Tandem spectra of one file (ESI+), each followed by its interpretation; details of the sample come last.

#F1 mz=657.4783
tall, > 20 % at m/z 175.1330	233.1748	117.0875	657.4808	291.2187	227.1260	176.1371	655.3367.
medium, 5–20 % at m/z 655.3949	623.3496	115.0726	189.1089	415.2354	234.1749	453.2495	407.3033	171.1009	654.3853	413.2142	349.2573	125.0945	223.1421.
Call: Best ion formula, uncertain: C33H69O12+. A better scan would help confirm this. tR 306 s.

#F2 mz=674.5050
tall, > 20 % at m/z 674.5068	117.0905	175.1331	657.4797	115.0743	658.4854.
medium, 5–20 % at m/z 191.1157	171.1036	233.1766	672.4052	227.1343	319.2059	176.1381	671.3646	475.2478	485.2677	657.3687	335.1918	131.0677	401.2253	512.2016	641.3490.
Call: Best ion formula, uncertain: C33H72NO12+. This ion alone may not settle the call. tR 306 s.

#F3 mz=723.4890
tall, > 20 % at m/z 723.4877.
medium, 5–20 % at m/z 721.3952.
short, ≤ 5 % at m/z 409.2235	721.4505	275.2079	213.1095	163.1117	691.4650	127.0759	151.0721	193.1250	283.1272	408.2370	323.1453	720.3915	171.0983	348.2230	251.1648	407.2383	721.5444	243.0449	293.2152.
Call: Small ions: 163.1117 C11H15O+. No confident formula. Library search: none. tR 306 s.

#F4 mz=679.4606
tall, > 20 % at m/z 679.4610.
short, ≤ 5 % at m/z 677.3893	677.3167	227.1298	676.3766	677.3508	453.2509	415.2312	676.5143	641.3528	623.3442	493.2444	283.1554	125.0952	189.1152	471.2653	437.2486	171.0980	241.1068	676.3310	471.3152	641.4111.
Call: Best ion formula, uncertain: C33H68NaO12+. This ion alone may not settle the call. tR 306 s.

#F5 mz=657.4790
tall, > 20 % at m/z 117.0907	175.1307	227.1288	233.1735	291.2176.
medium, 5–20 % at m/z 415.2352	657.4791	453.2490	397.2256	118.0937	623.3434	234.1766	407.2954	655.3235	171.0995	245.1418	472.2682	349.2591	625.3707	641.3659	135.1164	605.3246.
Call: Best ion formula, uncertain: C33H69O12+. A better scan would help confirm this. tR 307 s.

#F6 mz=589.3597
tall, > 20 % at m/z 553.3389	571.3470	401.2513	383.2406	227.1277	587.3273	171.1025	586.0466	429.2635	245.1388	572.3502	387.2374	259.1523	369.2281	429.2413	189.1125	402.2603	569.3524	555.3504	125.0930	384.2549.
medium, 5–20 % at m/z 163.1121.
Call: Neutral losses: H2O to 571.3470, HF to 569.3524, 2 H2O to 553.3389. Small ions: 163.1121 C11H15O+. Candidate ion formulas, none certain: C31H49N4O7+ (score 0.24, explains 73%). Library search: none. tR 310 s.

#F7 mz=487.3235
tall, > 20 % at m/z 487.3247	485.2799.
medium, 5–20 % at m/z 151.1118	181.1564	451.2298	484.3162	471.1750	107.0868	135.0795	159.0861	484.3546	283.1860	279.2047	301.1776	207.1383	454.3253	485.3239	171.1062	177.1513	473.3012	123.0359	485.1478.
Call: Composition C24H48NaO8+; not identified further. This ion alone may not settle the call. tR 310 s.

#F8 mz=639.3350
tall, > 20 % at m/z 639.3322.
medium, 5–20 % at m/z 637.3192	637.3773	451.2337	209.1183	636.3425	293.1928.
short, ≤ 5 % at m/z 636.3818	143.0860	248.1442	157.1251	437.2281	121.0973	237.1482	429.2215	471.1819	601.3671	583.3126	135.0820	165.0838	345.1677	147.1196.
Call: Best ion formula, uncertain: C31H52NaO12+. A better scan would help confirm this. tR 315 s.
